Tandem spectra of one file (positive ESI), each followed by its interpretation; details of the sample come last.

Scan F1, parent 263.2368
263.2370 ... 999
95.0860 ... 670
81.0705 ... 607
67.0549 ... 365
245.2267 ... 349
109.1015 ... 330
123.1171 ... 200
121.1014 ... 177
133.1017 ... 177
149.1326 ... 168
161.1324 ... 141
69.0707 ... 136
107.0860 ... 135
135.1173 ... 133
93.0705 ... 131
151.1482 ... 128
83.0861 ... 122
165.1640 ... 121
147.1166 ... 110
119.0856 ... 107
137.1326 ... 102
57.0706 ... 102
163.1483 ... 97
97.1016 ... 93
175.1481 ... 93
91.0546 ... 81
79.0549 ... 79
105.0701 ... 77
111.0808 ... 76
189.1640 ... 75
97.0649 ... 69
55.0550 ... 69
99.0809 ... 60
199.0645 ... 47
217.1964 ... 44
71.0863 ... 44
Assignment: The ion is C18H31O+. Estimated probability 1.00. RT 386 s.
Fragment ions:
263.2370: C18H31O+ (precursor)
245.2267: C18H29+ (H2O lost)
217.1964: C16H25+ (C2H6O lost)
189.1640: C14H21+ (C4H10O lost)
175.1481: C13H19+ (C5H12O lost)
165.1640: C12H21+ (C6H10O lost)
163.1483: C12H19+
161.1324: C12H17+
151.1482: C11H19+
149.1326: C11H17+
147.1166: C11H15+
137.1326: C10H17+
135.1173: C10H15+
133.1017: C10H13+
123.1171: C9H15+
121.1014: C9H13+
119.0856: C9H11+
111.0808: C7H11O+
109.1015: C8H13+
107.0860: C8H11+
105.0701: C8H9+
99.0809: C6H11O+
97.1016: C7H13+
97.0649: C6H9O+
95.0860: C7H11+
93.0705: C7H9+
91.0546: C7H7+
83.0861: C6H11+
81.0705: C6H9+
79.0549: C6H7+
71.0863: C5H11+
69.0707: C5H9+
67.0549: C5H7+
57.0706: C4H9+
55.0550: C4H7+

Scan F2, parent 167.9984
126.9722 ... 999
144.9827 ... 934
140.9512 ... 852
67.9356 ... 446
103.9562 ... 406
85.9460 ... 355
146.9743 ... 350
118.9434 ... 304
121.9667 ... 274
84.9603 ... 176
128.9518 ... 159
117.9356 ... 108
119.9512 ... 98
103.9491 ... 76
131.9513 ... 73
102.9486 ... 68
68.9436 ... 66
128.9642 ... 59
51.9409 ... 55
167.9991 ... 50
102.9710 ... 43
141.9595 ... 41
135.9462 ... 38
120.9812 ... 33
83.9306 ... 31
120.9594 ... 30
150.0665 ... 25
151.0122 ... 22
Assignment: Reads as inorganic or metal-containing ion. Estimated probability 0.80. RT 737 s.

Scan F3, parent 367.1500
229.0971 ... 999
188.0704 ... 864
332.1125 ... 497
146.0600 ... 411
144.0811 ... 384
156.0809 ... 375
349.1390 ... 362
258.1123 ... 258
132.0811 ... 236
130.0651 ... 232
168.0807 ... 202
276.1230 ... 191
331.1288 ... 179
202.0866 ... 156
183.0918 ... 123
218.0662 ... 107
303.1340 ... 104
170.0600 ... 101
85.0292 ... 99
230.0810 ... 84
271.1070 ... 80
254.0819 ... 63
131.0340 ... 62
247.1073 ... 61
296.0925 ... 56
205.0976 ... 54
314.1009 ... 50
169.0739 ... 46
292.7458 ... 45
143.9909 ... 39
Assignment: [M+H]+ of C17H22N2O7; probably 1-beta-D-Glucopyranosyl-L-tryptophan, NC(Cc1cn(C2OC(CO)C(O)C(O)C2O)c2ccccc12)C(=O)O or a near isomer. Estimated probability 0.86. RT 47 s.
Possible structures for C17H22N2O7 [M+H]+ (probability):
Tryptophan 2-C-mannoside, NC(Cc1c(C2OC(CO)C(O)C(O)C2O)[nH]c2ccccc12)C(=O)O (30%)
1-beta-D-Glucopyranosyl-L-tryptophan, NC(Cc1cn(C2OC(CO)C(O)C(O)C2O)c2ccccc12)C(=O)O (22%)
O=C(O)C1Cc2c([nH]c3ccccc23)C(C(O)C(O)C(O)C(O)CO)N1 (3%)
none of these (45%)
Fragment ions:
331.1288: C17H19N2O5+ (2 H2O lost)
303.1340: C16H19N2O4+ (CH2O2 + H2O lost)
296.0925: C17H14NO4+ (H9NO3 lost)
276.1230: C15H18NO4+ (C2H5NO3 lost)
258.1123: C15H16NO3+
254.0819: C15H12NO3+
247.1073: C13H15N2O3+
230.0810: C13H12NO3+
229.0971: C13H13N2O2+
218.0662: C8H12NO6+
205.0976: C11H13N2O2+
202.0866: C12H12NO2+
188.0704: C11H10NO2+
183.0918: C12H11N2+
170.0600: C11H8NO+
168.0807: C12H10N+
156.0809: C11H10N+
146.0600: C9H8NO+
144.0811: C10H10N+
132.0811: C9H10N+
131.0340: C5H7O4+
130.0651: C9H8N+
85.0292: C4H5O2+

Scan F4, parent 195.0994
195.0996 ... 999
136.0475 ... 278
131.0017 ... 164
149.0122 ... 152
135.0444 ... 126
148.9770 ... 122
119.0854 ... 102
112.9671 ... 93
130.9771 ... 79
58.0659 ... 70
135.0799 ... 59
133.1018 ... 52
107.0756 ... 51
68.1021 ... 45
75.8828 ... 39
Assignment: No confident formula. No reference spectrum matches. RT 191 s.

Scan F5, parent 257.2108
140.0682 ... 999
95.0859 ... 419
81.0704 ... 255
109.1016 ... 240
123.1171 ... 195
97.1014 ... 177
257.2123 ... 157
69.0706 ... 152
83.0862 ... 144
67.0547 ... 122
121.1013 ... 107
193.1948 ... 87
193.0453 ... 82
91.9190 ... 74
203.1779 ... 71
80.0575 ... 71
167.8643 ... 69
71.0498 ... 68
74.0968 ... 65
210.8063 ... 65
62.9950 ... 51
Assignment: Ion formula probably C15H29O3+. Estimated probability 0.77. RT 354 s.
Fragment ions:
257.2123: C15H29O3+ (precursor)
193.1948: C14H25+ (CH2O2 + H2O lost)
123.1171: C9H15+
121.1013: C9H13+
109.1016: C8H13+
97.1014: C7H13+
95.0859: C7H11+
83.0862: C6H11+
81.0704: C6H9+
71.0498: C4H7O+
69.0706: C5H9+
67.0547: C5H7+

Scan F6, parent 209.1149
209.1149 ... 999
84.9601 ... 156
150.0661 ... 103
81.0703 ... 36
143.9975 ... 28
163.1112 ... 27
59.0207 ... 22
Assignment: Ion formula probably C10H18NaO3+. This scan alone may not settle the call. RT 224 s.

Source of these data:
Source: Mus musculus
Instrument: Q Exactive
Material: blood serum
Extract: 80% methanol
Method: C18 RP UHPLC, Q Exactive, positive mode
Treatment: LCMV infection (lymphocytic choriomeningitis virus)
Study: Lab Serum Samples 11122019
